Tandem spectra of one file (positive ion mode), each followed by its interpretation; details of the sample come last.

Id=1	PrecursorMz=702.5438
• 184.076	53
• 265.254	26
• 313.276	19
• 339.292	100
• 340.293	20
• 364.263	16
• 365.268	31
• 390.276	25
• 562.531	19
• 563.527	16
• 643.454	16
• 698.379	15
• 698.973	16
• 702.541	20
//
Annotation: Ion C39H77NO7P+, likely [M+H]+ of C39H76NO7P; structure open. Class: Glycerophospholipids. Retention time: 9.5 min.
Peaks: 184.076: C12H10NO+; 265.254: C18H33O+; 313.276: C22H35N+•; 339.292: C24H37N+•; 365.268: C22H37O4+; 390.276: C20H41NO4P+; 562.531: C33H73NO3P+; 702.541: C39H77NO7P+ (precursor)

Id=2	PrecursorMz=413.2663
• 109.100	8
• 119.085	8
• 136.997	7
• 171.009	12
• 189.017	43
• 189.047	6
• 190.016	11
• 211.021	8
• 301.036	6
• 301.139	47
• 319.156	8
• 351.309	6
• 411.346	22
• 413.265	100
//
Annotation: Ion formula C24H38NaO4+; adduct and structure open. Retention time: 9.9 min.

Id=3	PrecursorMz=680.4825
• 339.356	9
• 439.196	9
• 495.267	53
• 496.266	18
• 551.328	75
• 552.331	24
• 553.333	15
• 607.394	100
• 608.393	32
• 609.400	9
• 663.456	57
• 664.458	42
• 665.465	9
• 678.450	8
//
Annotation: [M+NH4]+ of C42H63O4P, probably Tris(2,4-di-tert-butylphenyl)phosphate, CC(C)(C)c1ccc(OP(=O)(Oc2ccc(C(C)(C)C)cc2C(C)(C)C)Oc2ccc(C(C)(C)C)cc2C(C)(C)C)c(C(C)(C)C)c1. Class: Organic phosphoric acids and derivatives. Retention time: 10.1 min.
Peaks: 495.267: C30H40O4P+; 551.328: C34H48O4P+; 607.394: C38H56O4P+ (C4H11N lost); 663.456: C42H64O4P+ (NH3 lost); 664.458: C42H65O4P+•
Possible structures for C42H63O4P [M+NH4]+ (probability): Tris(2,4-di-tert-butylphenyl)phosphate, CC(C)(C)c1ccc(OP(=O)(Oc2ccc(C(C)(C)C)cc2C(C)(C)C)Oc2ccc(C(C)(C)C)cc2C(C)(C)C)c(C(C)(C)C)c1: 72%; none of these: 28%

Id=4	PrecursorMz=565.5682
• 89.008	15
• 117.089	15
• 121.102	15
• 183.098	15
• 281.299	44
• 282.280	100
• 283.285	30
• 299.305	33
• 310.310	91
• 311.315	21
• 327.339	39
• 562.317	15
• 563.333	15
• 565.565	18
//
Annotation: Ion formula probably C36H73N2O2+. Retention time: 10.7 min.

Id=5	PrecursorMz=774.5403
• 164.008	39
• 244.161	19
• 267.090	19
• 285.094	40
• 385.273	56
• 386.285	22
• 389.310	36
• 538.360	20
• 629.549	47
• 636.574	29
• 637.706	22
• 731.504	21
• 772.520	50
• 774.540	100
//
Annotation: Ion formula probably C45H77NO7P+. Retention time: 12.3 min.

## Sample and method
Organism or sample type: Mus musculus
Instrument: maXis
Preparation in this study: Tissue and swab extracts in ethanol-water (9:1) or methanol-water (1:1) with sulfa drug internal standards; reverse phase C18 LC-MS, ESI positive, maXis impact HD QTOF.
Run details: health: healthy; method: extraction methanol-water (1:1); C18 positive ESI; genotype: germ free; sex: female; extract: methanol-water (1:1)
Project: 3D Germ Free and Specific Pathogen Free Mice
Keywords: mouse
